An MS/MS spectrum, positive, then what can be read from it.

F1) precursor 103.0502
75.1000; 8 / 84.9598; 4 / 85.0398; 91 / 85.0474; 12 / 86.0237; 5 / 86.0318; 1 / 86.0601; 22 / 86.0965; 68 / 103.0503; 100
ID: Likely formula C3H6N2O2 ([M+H]+, ion C3H7N2O2+). RT = 0.3 min

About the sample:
Source: Homo sapiens
Mass spectrometer: Q Exactive
Clinical group: no disease reported
Extract: methanol-water (1:1)
Material: tooth powder
Method: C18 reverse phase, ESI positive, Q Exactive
Project: phase2 1000 teeth
